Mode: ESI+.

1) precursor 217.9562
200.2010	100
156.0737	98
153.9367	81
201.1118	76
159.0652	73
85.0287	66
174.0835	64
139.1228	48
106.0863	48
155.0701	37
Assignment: Unassigned. tR 1.3 min. Energy setting: 25.

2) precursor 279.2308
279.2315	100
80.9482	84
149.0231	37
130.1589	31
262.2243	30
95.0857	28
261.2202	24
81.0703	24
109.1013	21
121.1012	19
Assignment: Ion formula C18H31O2+; adduct and structure open. tR 1.2 min. Energy setting: 25.

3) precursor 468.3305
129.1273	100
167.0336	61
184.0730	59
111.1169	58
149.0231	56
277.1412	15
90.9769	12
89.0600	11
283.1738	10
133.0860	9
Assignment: Low-mass fragments fit 149.0231 C8H5O3+, 133.0860 C6H13O3+, 129.1273 C8H17O+, 111.1169 C8H15+, 89.0600 C4H9O2+. Possible markers: 149.0231 (phthalate). tR 1.2 min. Energy setting: 25.

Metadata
Species: Homo sapiens
MS platform: ABI Sciex 6600 TripleTOF
Material: Cultured cells
Strain: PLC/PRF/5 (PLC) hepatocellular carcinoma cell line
Genotype: circLARP2 knockout
Sample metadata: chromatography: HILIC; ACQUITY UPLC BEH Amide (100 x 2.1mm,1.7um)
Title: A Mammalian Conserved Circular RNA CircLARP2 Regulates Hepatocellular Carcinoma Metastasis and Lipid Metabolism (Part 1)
